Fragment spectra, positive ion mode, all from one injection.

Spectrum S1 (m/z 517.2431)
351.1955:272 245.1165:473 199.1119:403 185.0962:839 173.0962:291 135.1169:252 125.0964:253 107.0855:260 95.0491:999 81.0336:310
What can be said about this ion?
Ion C28H37O9+, likely [M+H]+ of C28H36O9; structure open. Observed at 3.9 min.
Peaks: 351.1955 = C23H27O3+; 245.1165 = C15H17O3+; 199.1119 = C14H15O+; 185.0962 = C13H13O+; 173.0962 = C12H13O+; 135.1169 = C10H15+; 107.0855 = C8H11+; 95.0491 = C6H7O+; 81.0336 = C5H5O+

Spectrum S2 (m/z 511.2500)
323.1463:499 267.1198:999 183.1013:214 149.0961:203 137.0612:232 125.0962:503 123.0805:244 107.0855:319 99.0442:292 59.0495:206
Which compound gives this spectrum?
Best ion formula, uncertain: C24H40NaO10+. Observed at 3.9 min.
Peaks: 267.1198 = C12H20NaO5+; 183.1013 = C10H15O3+; 149.0961 = C10H13O+; 107.0855 = C8H11+; 99.0442 = C5H7O2+; 59.0495 = C3H7O+

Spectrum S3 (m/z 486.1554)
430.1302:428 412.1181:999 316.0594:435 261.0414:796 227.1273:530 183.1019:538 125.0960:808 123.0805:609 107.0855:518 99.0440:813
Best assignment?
Small ions: 107.0855 C8H11+. Ranked ion formulas (unconfirmed): C28H24NO7+ (score 0.14, explains 96%); C25H28NO7S+ (score 0.10, explains 100%). Observed at 3.9 min.

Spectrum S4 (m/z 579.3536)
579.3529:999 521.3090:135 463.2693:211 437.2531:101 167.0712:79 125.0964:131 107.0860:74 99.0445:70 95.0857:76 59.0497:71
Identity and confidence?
Small ions: 107.0860 C8H11+, 95.0857 C7H11+, 59.0497 C3H7O+. Ranked ion formulas (unconfirmed): C32H51O9+ (score 0.19, explains 96%). Observed at 3.9 min.

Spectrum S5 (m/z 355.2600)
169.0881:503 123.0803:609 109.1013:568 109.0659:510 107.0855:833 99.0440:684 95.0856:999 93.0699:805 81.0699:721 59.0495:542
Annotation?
Small ions: 109.1013 C8H13+, 109.0659 C7H9O+, 107.0855 C8H11+, 95.0856 C7H11+, 93.0699 C7H9+, 81.0699 C6H9+, 59.0495 C3H7O+. Observed at 3.9 min.

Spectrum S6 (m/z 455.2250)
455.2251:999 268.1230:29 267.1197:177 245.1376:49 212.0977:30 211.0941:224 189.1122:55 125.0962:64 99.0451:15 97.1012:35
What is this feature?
Best ion formula, uncertain: C21H36NaO9+. Observed at 3.9 min.
Peaks: 455.2251 = C21H36NaO9+ precursor; 267.1197 = C12H20NaO5+; 211.0941 = C9H16NaO4+; 189.1122 = C9H17O4+; 99.0451 = C5H7O2+; 97.1012 = C7H13+

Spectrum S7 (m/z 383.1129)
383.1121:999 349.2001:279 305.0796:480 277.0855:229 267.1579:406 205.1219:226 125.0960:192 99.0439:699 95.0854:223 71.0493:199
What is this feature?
Ion C21H19O7+, likely [M+H]+ of C21H18O7; structure open. Observed at 3.8 min.
Peaks: 383.1121 = C21H19O7+ precursor; 305.0796 = C19H13O4+; 277.0855 = C18H13O3+; 99.0439 = C5H7O2+; 95.0854 = C7H11+; 71.0493 = C4H7O+

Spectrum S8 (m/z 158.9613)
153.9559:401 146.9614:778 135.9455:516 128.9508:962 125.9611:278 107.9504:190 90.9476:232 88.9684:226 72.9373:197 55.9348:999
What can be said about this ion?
Likely inorganic or metal-containing ion. Observed at 3.8 min.

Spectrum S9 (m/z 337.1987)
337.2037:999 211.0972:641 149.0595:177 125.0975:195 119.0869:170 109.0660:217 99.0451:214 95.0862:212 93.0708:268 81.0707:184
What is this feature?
Small ions: 109.0660 C7H9O+, 99.0451 C5H7O2+, 95.0862 C7H11+, 93.0708 C7H9+, 81.0707 C6H9+. Observed at 3.9 min.

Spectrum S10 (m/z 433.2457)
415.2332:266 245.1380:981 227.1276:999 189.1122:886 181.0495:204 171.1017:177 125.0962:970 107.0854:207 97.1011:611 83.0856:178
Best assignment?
Likely magnesium adduct ion: MgC18H39N3O5S+. Observed at 3.9 min.

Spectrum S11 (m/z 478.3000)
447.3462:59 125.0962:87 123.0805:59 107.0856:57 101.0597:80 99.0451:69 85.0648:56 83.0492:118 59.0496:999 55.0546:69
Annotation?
Ion C23H44NO9+, likely [M+NH4]+ of C23H40O9; structure open. This scan alone may not settle the call. Observed at 3.9 min.
Peaks: 107.0856 = C8H11+; 101.0597 = C5H9O2+; 99.0451 = C5H7O2+; 85.0648 = C5H9O+; 83.0492 = C5H7O+; 59.0496 = C3H7O+; 55.0546 = C4H7+

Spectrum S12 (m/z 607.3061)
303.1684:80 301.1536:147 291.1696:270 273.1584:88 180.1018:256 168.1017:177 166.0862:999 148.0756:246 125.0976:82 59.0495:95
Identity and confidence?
Best ion formula, uncertain: C33H43N4O7+. This scan alone may not settle the call. Observed at 3.8 min.
Peaks: 301.1536 = C17H21N2O3+; 291.1696 = C16H23N2O3+; 273.1584 = C16H21N2O2+; 180.1018 = C10H14NO2+; 168.1017 = C9H14NO2+; 166.0862 = C9H12NO2+; 148.0756 = C9H10NO+; 59.0495 = C3H7O+

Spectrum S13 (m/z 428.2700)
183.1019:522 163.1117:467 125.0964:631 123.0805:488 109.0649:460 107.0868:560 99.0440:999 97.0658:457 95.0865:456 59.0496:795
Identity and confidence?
Small ions: 107.0868 C8H11+, 97.0658 C6H9O+, 95.0865 C7H11+, 59.0496 C3H7O+. Observed at 3.9 min.

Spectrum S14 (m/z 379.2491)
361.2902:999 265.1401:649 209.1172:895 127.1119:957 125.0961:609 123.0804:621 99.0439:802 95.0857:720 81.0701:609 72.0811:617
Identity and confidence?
Ion formula C22H35O5+; adduct and structure open. Observed at 3.8 min.
Peaks: 209.1172 = C12H17O3+; 127.1119 = C8H15O+; 99.0439 = C5H7O2+; 95.0857 = C7H11+; 81.0701 = C6H9+

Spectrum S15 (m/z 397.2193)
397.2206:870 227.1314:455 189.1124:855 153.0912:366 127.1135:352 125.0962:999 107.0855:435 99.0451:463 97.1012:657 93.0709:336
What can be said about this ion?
Best ion formula, uncertain: C19H34NaO7+. This ion alone may not settle the call. Observed at 3.9 min.
Peaks: 397.2206 = C19H34NaO7+ precursor; 189.1124 = C9H17O4+; 153.0912 = C9H13O2+; 107.0855 = C8H11+; 99.0451 = C5H7O2+; 97.1012 = C7H13+; 93.0709 = C7H9+

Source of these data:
Species: Homo sapiens
Mass spectrometer: Q Exactive
Preparation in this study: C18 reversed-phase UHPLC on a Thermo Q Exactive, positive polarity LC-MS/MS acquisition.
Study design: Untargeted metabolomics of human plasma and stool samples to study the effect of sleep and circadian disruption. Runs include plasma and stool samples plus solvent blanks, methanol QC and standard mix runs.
Material: feces
Method: C18 RP-UHPLC, positive mode, Q Exactive
Data set: ONR HumanStudy
Tags: Sleep
Repository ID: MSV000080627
